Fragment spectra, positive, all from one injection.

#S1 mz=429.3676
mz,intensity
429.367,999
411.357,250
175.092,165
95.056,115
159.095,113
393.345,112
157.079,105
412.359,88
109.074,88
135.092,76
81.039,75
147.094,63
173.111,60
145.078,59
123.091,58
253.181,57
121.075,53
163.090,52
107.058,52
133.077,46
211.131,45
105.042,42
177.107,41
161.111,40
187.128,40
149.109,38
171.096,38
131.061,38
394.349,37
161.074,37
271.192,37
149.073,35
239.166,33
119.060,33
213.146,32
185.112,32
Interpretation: Losses from the precursor: H2O to 411.357, 2 H2O to 393.345. By mass alone: 131.061 C8H7N2+, 123.091 C7H11N2+. No confident formula. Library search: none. tR 6.9 min.

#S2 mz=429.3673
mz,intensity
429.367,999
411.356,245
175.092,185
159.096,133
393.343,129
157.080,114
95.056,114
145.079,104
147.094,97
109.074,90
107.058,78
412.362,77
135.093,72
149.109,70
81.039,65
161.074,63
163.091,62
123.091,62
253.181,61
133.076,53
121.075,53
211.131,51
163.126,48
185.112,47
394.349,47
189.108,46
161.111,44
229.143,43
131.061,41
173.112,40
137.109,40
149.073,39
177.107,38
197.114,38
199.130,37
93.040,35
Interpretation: Losses from the precursor: H2O to 411.356. By mass alone: 133.076 C8H9N2+. No confident formula. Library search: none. tR 7.0 min.

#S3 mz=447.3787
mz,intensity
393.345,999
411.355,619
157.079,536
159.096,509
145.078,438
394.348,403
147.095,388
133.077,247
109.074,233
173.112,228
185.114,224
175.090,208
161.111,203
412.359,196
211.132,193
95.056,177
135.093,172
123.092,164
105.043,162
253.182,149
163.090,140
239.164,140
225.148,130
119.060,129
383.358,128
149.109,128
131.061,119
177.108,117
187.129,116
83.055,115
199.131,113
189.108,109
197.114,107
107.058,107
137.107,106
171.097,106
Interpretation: Losses from the precursor: 3 H2O to 393.345. By mass alone: 137.107 C8H13N2+, 133.077 C8H9N2+, 131.061 C8H7N2+, 123.092 C7H11N2+, 119.060 C7H7N2+. No confident formula. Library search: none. tR 7.0 min.

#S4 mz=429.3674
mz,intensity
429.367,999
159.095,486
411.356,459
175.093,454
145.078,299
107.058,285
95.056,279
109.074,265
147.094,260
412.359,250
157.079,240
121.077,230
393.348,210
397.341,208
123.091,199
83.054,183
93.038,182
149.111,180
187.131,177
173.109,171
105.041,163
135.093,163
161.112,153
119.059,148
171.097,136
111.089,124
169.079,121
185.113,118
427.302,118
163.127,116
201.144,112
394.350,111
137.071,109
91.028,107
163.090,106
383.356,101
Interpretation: Losses from the precursor: H2O to 411.356, CH4O to 397.341. By mass alone: 137.071 C7H9N2O+, 123.091 C7H11N2+. No confident formula. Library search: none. tR 7.0 min.

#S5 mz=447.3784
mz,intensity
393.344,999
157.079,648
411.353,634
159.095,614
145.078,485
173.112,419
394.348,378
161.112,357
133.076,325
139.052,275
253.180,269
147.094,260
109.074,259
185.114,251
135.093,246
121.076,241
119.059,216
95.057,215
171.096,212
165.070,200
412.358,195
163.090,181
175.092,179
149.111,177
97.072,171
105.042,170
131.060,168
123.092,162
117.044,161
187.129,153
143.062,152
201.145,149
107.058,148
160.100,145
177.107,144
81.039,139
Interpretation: By mass alone: 165.070 C13H9+, 133.076 C8H9N2+, 123.092 C7H11N2+, 121.076 C7H9N2+. No confident formula. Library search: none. tR 7.1 min.

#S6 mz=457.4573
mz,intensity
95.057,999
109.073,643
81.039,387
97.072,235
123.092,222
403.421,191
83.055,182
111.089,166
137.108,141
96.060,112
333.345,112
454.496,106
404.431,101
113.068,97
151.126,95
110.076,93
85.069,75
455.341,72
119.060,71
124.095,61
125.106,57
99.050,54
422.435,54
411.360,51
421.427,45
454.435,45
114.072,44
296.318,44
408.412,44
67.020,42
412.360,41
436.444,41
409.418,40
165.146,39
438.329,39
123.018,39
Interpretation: By mass alone: 123.092 C7H11N2+, 119.060 C7H7N2+. No confident formula. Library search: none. tR 7.2 min.

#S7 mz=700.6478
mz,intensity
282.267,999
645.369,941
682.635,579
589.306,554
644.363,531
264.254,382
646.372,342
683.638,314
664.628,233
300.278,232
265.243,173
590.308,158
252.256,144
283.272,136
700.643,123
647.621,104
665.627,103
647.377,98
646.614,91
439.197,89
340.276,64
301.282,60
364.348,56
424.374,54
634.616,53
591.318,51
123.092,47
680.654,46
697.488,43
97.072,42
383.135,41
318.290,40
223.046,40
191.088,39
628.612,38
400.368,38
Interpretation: Best ion formula, uncertain: C42H86NO6+. A better scan would help confirm this. Much of the strong signal is not assigned to this ion. tR 7.3 min.

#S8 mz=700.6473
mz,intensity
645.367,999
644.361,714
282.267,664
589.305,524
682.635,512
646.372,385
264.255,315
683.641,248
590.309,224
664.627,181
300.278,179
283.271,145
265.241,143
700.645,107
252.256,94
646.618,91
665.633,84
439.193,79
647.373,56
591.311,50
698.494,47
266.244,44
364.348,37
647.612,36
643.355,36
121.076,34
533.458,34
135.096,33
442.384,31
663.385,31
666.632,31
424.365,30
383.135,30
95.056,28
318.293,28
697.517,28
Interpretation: Best ion formula, uncertain: C42H86NO6+. A better scan would help confirm this. Much of the strong signal is not assigned to this ion. tR 7.4 min.

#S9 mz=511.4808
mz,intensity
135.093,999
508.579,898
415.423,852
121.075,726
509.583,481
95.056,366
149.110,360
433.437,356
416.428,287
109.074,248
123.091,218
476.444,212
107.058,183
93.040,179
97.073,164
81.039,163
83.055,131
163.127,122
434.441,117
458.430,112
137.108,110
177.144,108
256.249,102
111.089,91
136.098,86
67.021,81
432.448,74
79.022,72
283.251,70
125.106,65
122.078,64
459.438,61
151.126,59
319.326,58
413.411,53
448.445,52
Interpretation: Losses from the precursor: H2O + NH3 to 476.444. By mass alone: 123.091 C7H11N2+. No confident formula. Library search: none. tR 7.4 min.

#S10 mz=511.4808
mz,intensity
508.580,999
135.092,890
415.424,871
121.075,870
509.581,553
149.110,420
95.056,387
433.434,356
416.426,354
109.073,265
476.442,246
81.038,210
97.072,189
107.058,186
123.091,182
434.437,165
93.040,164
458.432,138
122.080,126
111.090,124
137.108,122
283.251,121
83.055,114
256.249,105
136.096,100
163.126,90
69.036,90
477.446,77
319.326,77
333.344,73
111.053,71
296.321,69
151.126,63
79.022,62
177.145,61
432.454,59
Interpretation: Losses from the precursor: H2O + NH3 to 476.442, C6H6 to 433.434. By mass alone: 123.091 C7H11N2+. No confident formula. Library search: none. tR 7.5 min.

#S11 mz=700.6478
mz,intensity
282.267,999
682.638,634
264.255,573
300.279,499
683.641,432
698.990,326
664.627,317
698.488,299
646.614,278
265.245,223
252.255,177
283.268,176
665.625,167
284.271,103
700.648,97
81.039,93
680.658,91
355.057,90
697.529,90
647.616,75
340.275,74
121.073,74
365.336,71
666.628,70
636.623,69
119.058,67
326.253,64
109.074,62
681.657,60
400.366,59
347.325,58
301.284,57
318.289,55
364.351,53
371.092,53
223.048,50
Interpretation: Losses from the precursor: 2 H2O to 664.627, 3 H2O to 646.614. No confident formula. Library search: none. tR 7.5 min.

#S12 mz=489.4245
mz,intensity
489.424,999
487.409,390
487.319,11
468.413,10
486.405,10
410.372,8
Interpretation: Formula candidates: C31H57N2S+ (61% of fragment height). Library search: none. tR 7.6 min.

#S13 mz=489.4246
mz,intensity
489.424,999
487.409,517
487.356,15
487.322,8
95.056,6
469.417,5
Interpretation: Formula candidates: C31H57N2S+ (67% of fragment height). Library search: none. tR 7.6 min.

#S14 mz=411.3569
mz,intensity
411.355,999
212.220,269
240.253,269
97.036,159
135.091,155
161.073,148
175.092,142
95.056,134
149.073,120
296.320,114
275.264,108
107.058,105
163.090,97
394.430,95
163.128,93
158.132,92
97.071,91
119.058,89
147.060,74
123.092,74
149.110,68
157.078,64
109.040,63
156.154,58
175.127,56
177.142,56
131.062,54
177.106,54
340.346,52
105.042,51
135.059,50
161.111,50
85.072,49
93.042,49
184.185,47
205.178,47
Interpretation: By mass alone: 123.092 C7H11N2+, 109.040 C5H5N2O+. No confident formula. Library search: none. tR 7.9 min.

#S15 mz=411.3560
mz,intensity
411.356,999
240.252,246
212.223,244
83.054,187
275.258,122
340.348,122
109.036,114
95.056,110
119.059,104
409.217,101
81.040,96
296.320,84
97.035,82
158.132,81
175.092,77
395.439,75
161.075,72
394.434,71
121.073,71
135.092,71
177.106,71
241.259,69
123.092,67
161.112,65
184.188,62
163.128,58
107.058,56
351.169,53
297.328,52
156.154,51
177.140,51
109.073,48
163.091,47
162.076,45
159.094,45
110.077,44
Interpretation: By mass alone: 162.076 C6H12NO4+, 135.092 C8H11N2+. No confident formula. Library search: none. tR 7.9 min.

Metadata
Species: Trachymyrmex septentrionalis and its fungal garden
MS platform: impact HD
Extract: dichloromethane:methanol 2:1
Latitude and longitude as deposited: 34.93 N, 79.35 W
Material: fungus garden
Dataset: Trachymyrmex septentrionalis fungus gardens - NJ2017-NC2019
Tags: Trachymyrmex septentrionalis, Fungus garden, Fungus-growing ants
